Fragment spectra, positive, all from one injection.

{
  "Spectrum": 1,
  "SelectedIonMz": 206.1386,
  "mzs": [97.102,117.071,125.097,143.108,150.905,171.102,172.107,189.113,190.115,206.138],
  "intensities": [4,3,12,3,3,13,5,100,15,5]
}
Likely Azelaic acid, O=C(O)CCCCCCCC(=O)O (C9H16O4, [M+NH4]+). Class: Fatty Acyls. tR 191 s.
Ranked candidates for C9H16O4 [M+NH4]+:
- 0.85 Azelaic acid, O=C(O)CCCCCCCC(=O)O
- 0.15 not listed
Peak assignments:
- 206.138 C9H20NO4+ precursor
- 189.113 C9H17O4+ loss of NH3
- 171.102 C9H15O3+ loss of H2O + NH3
- 125.097 C8H13O+ loss of CH7NO3
- 97.102 C7H13+ loss of C2H7NO4

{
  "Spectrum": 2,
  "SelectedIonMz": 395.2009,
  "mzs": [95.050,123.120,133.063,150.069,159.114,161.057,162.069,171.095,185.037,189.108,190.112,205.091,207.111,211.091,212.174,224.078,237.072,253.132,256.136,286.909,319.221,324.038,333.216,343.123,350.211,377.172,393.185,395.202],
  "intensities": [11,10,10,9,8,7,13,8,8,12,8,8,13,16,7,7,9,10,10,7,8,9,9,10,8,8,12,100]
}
Best ion formula, uncertain: C19H32NaO7+. This ion alone may not settle the call. tR 192 s.

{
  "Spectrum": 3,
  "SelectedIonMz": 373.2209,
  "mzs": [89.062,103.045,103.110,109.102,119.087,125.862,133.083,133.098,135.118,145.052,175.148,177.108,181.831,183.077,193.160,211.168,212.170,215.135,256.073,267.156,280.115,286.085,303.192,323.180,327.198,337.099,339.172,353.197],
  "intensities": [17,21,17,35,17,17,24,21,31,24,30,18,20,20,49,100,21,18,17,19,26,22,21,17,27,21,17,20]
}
Ion C19H33O7+, likely [M+H]+ of C19H32O7; structure open. Some main peaks are unassigned, so the spectrum may be mixed. tR 193 s.

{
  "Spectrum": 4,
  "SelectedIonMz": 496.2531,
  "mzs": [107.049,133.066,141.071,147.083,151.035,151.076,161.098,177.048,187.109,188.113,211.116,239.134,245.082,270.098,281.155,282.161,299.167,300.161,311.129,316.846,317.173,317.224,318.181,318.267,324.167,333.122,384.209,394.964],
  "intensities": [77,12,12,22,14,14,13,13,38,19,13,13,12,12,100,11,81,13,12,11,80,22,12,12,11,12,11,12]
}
The ion is C25H38NO9+. tR 194 s.
Peak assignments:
- 324.167 C13H26NO8+ loss of C12H12O
- 317.224 C24H29+ loss of CH9NO9
- 317.173 C19H25O4+ loss of C6H13NO5
- 300.161 C18H22NO3+ loss of C7H16O6
- 270.098 C12H16NO6+
- 245.082 C14H13O4+
- 211.116 C8H19O6+
- 151.076 C9H11O2+
- 141.071 C11H9+
- 133.066 C9H9O+
- 107.049 C7H7O+

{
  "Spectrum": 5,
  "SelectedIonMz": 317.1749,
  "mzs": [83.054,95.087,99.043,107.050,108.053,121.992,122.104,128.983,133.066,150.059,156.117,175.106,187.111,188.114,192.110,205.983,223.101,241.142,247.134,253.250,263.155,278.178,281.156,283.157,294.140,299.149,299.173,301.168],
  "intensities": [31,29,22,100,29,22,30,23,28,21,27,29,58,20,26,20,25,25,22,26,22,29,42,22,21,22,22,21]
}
Best ion formula, uncertain: C19H25O4+. Some main peaks are unassigned, so the spectrum may be mixed. tR 194 s.

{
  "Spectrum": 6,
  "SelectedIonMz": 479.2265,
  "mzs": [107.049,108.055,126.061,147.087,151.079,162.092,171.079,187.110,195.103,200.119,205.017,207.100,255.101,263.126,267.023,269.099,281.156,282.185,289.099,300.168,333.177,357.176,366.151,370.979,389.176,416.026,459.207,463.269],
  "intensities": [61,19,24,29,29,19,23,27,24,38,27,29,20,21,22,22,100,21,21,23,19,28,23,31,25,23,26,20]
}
Best ion formula, uncertain: C25H35O9+. This scan alone may not settle the call. Some main peaks are unassigned, so the spectrum may be mixed. tR 195 s.

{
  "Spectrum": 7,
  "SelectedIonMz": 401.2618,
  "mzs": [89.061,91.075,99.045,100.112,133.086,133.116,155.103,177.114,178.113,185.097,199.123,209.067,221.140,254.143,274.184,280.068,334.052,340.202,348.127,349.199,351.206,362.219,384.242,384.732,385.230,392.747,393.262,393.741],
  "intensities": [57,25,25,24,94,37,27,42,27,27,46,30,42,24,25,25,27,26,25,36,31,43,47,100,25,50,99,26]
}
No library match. No confident formula. Small ions: 100.112 C6H14N+, 91.075 C4H11O2+, 89.061 C4H9O2+. tR 195 s.

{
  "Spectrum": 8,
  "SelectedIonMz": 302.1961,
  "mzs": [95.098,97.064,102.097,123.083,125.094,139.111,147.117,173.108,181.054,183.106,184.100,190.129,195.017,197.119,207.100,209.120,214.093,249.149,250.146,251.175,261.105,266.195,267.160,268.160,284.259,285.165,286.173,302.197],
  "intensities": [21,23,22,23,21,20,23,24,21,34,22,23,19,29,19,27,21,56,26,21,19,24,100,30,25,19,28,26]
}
Best ion formula, uncertain: C15H28NO5+. Some main peaks are unassigned, so the spectrum may be mixed. tR 196 s.

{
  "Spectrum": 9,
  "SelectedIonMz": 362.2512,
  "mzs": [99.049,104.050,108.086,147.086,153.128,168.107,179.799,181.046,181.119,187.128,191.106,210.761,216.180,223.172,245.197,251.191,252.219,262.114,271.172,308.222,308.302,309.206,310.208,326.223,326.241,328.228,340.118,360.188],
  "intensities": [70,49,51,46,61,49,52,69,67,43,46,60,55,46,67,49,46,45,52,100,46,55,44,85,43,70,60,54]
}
Best ion formula, uncertain: C18H36NO6+. This scan alone may not settle the call. Some main peaks are unassigned, so the spectrum may be mixed. tR 196 s.

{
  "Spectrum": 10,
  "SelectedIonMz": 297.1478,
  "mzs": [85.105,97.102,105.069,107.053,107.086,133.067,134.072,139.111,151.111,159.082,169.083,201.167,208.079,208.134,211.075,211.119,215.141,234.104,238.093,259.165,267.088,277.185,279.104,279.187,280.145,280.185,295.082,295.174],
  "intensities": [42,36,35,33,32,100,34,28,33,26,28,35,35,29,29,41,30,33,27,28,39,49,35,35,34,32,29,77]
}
Best ion formula, uncertain: C19H21O3+. This scan alone may not settle the call. Some main peaks are unassigned, so the spectrum may be mixed. tR 199 s.

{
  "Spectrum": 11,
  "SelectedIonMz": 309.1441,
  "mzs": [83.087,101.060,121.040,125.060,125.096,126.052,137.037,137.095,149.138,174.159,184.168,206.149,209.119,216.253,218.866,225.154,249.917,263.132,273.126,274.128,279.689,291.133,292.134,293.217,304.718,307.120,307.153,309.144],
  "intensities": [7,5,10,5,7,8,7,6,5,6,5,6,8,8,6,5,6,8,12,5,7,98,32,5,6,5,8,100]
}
Ion C15H21N2O5+, likely [M+H]+ of C15H20N2O5; structure open. This scan alone may not settle the call. tR 199 s.
Peak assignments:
- 309.144 C15H21N2O5+ precursor
- 291.133 C15H19N2O4+ loss of H2O
- 209.119 C12H17O3+ loss of C3H4N2O2
- 137.095 C9H13O+ loss of C6H8N2O4
- 125.096 C8H13O+ loss of C7H8N2O4
- 125.060 C7H9O2+ loss of C8H12N2O3
- 121.040 C6H5N2O+ loss of C9H16O4
- 101.060 C5H9O2+

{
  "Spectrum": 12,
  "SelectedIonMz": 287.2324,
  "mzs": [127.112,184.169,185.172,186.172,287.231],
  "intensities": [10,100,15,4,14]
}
Likely carboxymethyl-dimethyl-[3-(octanoylamino)propyl]azanium, CCCCCCCC(=O)NCCC[N+](C)(C)CC(=O)[O-] (C15H30N2O3, [M+H]+). This scan alone may not settle the call. tR 200 s.
Ranked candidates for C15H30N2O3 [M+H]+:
- 0.72 carboxymethyl-dimethyl-[3-(octanoylamino)propyl]azanium, CCCCCCCC(=O)NCCC[N+](C)(C)CC(=O)[O-]
- 0.28 not listed
Peak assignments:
- 287.231 C15H31N2O3+ precursor
- 184.169 C11H22NO+ (*CCCNC(=O)CCCCCCC)
- 127.112 C8H15O+ (*C(=O)CCCCCCC)

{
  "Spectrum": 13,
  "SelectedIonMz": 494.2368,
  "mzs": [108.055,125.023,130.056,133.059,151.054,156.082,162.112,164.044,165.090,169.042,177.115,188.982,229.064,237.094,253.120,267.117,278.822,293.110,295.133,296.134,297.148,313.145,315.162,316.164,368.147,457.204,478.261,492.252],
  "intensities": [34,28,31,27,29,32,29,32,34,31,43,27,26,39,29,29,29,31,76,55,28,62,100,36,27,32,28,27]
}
The ion is C25H36NO9+. This scan alone may not settle the call. tR 200 s.
Peak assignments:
- 315.162 C12H27O9+ loss of C13H9N
- 313.145 C19H21O4+ loss of C6H15NO5
- 297.148 C19H21O3+ loss of C6H15NO6
- 296.134 C11H22NO8+ loss of C14H14O
- 267.117 C21H15+
- 253.120 C17H17O2+
- 237.094 C9H17O7+
- 229.064 C17H9O+
- 165.090 C10H13O2+
- 162.112 C7H16NO3+
- 151.054 C12H7+
- 125.023 C6H5O3+

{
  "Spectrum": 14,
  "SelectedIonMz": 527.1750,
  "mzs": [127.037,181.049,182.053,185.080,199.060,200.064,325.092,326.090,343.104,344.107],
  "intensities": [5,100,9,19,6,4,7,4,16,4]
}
Tentatively COc1cc(C(=O)OCC2OC(Oc3cc(OC)c(OC)c(OC)c3)C(O)C(O)C2O)cc(OC)c1O or a related isomer (C24H30O13, [M+H]+). tR 201 s.
Ranked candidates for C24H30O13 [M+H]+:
- 0.12 COc1cc(C(=O)OCC2OC(Oc3cc(OC)c(OC)c(OC)c3)C(O)C(O)C2O)cc(OC)c1O
- 0.04 COc1cc(OC)c(OC2OC(COC(=O)c3cc(OC)c(O)c(OC)c3)C(O)C(O)C2O)c(OC)c1 (in silico)
- 0.84 not listed
Peak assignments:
- 343.104 C15H19O9+ loss of C9H12O4
- 325.092 C15H17O8+
- 199.060 C9H11O5+
- 185.080 C9H13O4+
- 181.049 C9H9O4+

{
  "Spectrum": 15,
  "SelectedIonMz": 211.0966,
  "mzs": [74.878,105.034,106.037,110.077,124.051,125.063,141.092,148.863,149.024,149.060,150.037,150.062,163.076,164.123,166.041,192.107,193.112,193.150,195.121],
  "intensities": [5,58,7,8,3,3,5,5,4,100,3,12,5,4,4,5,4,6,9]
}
Likely 2-(2-Hydroxyethoxy)ethyl benzoate, O=C(OCCOCCO)c1ccccc1 (C11H14O4, [M+H]+). Class: Benzene and substituted derivatives. This scan alone may not settle the call. tR 201 s.
Ranked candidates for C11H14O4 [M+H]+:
- 0.77 2-(2-Hydroxyethoxy)ethyl benzoate, O=C(OCCOCCO)c1ccccc1
- 0.23 not listed
Peak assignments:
- 163.076 C10H11O2+ loss of CH4O2
- 149.060 C9H9O2+ (*CCOC(=O)c1ccccc1)
- 141.092 C8H13O2+ loss of C3H2O2
- 105.034 C7H5O+ benzoyl

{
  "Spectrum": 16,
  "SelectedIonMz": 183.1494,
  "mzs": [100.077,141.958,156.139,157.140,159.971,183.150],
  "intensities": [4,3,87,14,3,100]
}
Ion C10H19N2O+, likely [M+H]+ of C10H18N2O; structure open. This scan alone may not settle the call. tR 202 s.
Peak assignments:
- 183.150 C10H19N2O+ precursor
- 156.139 C9H18NO+ loss of HCN

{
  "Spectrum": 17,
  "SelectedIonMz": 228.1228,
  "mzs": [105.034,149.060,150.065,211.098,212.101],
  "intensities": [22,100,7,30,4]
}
Likely 2-(2-Hydroxyethoxy)ethyl benzoate, O=C(OCCOCCO)c1ccccc1 (C11H14O4, [M+NH4]+). Class: Benzene and substituted derivatives. tR 203 s.
Ranked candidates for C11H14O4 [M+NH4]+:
- 0.81 2-(2-Hydroxyethoxy)ethyl benzoate, O=C(OCCOCCO)c1ccccc1
- 0.19 not listed
Peak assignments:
- 211.098 C11H15O4+ loss of NH3
- 149.060 C9H9O2+ (*CCOC(=O)c1ccccc1)
- 105.034 C7H5O+ benzoyl

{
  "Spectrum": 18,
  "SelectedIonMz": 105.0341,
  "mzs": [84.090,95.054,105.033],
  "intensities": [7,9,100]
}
Best ion formula, uncertain: C7H5O+. May be an in-source fragment. tR 203 s.

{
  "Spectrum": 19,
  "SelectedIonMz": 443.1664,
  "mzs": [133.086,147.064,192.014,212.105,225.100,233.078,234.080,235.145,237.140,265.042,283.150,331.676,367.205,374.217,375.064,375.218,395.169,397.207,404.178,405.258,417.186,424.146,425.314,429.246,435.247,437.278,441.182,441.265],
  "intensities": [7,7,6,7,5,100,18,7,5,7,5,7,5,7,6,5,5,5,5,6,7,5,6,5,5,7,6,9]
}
Likely 2-(2-Hydroxyethoxy)ethyl benzoate, O=C(OCCOCCO)c1ccccc1 (C11H14O4, [2M+Na]+). Class: Benzene and substituted derivatives. This ion alone may not settle the call. tR 204 s.
Peak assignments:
- 233.078 C11H14NaO4+
- 147.064 C6H11O4+
- 133.086 C6H13O3+

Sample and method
Organism or sample type: Homo sapiens
Instrument: maXis
Clinical group: healthy
Treatment: common beauty products applied
Time: week 5.5
Material: skin swab, Arm
Method: C18 positive ESI, maXis Q-TOF
Study: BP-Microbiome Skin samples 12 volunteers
